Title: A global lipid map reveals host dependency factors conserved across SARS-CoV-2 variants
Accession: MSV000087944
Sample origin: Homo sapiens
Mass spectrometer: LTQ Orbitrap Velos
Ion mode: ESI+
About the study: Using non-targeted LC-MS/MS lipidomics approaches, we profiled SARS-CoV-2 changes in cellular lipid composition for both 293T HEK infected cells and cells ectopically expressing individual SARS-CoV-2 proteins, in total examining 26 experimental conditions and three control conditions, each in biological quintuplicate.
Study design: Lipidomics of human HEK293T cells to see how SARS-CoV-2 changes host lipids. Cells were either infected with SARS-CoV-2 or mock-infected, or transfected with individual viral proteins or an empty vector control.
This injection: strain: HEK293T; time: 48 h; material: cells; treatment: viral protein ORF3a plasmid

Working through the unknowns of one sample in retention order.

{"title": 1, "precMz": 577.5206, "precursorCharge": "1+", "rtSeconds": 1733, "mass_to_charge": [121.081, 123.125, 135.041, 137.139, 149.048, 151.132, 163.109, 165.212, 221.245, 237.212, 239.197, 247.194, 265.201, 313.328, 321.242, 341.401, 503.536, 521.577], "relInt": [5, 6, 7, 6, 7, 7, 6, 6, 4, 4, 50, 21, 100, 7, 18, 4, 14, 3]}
Best ion formula, uncertain: C37H69O4+. A better scan would help confirm this. Much of the strong signal is not assigned to this ion.

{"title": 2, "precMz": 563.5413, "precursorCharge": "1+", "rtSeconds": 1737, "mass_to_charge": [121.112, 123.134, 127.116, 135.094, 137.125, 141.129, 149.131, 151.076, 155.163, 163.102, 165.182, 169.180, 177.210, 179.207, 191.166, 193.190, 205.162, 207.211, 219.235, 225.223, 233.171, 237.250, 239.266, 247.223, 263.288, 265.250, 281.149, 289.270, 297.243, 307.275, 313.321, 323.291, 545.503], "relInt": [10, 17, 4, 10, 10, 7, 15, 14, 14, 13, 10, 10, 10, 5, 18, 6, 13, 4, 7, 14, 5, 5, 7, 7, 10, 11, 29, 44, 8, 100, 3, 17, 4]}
Best ion formula, uncertain: C37H71O3+. A better scan would help confirm this. Much of the strong signal is not assigned to this ion.

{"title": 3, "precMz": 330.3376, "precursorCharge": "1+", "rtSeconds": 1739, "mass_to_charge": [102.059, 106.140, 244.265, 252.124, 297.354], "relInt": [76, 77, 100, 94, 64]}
The ion is C20H44NO2+.

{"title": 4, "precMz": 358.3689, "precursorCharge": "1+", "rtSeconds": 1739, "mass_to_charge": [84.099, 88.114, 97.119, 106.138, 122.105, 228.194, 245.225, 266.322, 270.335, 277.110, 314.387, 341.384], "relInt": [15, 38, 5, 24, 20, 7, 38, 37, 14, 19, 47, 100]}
Best ion formula, uncertain: C22H48NO2+.

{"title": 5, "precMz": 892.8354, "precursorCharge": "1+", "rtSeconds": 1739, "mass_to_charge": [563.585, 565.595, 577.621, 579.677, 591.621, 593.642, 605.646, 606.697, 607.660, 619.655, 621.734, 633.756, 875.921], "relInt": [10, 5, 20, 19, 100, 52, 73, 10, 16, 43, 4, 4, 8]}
The ion is C56H110NO6+. A better scan would help confirm this.

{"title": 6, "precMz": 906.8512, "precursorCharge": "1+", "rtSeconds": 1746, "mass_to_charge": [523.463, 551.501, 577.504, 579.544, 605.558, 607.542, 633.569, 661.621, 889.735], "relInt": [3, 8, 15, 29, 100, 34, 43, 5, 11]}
The ion is C57H112NO6+. A better scan would help confirm this.

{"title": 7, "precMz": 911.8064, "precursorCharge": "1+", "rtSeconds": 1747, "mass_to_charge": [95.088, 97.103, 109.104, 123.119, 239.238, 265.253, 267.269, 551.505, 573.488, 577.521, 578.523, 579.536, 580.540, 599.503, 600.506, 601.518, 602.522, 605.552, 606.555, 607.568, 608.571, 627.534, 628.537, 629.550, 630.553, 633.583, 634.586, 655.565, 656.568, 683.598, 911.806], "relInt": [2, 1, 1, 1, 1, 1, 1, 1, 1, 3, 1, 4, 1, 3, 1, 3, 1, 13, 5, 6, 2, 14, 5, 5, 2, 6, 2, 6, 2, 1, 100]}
C57H108NaO6+; most likely C57H108O6 as [M+Na]+. No structure assigned. Likely class: Glycerolipids.
Assigned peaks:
- 911.806 = C57H108NaO6+ (precursor)
- 655.565 = C41H76NaO4+
- 629.550 = C39H74NaO4+
- 627.534 = C39H72NaO4+
- 607.568 = C39H75O4+
- 605.552 = C39H73O4+
- 601.518 = C37H70NaO4+
- 599.503 = C37H68NaO4+
- 579.536 = C37H71O4+
- 577.521 = C37H69O4+
- 551.505 = C35H67O4+
- 267.269 = C18H35O+
- 265.253 = C18H33O+
- 239.238 = C16H31O+

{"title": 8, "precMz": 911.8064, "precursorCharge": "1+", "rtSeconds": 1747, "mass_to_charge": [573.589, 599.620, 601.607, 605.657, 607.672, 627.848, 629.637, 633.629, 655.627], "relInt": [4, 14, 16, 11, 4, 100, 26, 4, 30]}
The ion is C57H108NaO6+. A better scan would help confirm this.

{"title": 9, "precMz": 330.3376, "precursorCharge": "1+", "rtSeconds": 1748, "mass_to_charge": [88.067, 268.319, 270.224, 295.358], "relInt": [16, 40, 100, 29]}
The ion is C20H44NO2+. Much of the strong signal is not assigned to this ion.

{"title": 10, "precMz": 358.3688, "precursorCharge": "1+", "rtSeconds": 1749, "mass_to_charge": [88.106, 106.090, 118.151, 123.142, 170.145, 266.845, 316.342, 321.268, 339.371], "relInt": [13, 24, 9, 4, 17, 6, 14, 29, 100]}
Best ion formula, uncertain: C22H48NO2+.

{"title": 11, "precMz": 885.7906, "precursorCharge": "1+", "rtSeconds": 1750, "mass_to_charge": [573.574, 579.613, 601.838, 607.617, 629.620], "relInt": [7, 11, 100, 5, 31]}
The ion is C55H106NaO6+. A better scan would help confirm this. Much of the strong signal is not assigned to this ion.

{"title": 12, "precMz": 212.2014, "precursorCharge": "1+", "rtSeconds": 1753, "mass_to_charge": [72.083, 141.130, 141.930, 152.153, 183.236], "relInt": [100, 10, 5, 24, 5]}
The ion is C13H26NO+. Much of the strong signal is not assigned to this ion.

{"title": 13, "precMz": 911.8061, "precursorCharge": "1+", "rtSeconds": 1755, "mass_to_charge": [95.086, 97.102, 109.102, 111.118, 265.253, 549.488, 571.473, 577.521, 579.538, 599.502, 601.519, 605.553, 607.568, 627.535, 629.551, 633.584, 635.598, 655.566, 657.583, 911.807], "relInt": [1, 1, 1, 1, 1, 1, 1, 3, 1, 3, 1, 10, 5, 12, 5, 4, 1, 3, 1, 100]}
C57H108NaO6+; most likely C57H108O6 as [M+Na]+. No structure assigned.
Assigned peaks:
- 911.807 = C57H108NaO6+ (precursor)
- 655.566 = C41H76NaO4+
- 633.584 = C41H77O4+
- 627.535 = C39H72NaO4+
- 607.568 = C39H75O4+
- 605.553 = C39H73O4+
- 599.502 = C37H68NaO4+
- 579.538 = C37H71O4+
- 577.521 = C37H69O4+
- 571.473 = C35H64NaO4+
- 265.253 = C18H33O+
- 111.118 = C8H15+
- 109.102 = C8H13+
- 97.102 = C7H13+
- 95.086 = C7H11+

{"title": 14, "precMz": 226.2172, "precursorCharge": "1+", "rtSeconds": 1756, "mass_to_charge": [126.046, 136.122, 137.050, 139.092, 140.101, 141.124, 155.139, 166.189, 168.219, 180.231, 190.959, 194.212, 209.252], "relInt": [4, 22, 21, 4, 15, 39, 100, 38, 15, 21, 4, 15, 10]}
Best ion formula, uncertain: C14H28NO+. A better scan would help confirm this. Much of the strong signal is not assigned to this ion.

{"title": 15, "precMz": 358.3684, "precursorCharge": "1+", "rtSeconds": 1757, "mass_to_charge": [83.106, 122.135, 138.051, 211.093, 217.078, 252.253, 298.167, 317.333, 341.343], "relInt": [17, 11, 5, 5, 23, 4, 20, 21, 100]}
Tentatively behenic-acid, CCCCCCCCCCCCCCCCCCCCCC(=O)O or a related isomer (C22H44O2, [M+NH4]+). Likely class: Fatty Acyls.
Possible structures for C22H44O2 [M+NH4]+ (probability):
- behenic-acid, CCCCCCCCCCCCCCCCCCCCCC(=O)O 0.53
- Eicosyl acetate, CCCCCCCCCCCCCCCCCCCCOC(C)=O 0.03
- something else 0.44
Assigned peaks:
- 341.343 = C22H45O2+ (NH3 lost)

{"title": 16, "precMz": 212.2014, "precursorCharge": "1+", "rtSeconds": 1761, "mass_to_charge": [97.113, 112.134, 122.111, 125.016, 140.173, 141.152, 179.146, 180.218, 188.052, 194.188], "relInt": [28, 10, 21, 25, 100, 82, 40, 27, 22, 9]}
Best ion formula, uncertain: C13H26NO+. Much of the strong signal is not assigned to this ion.
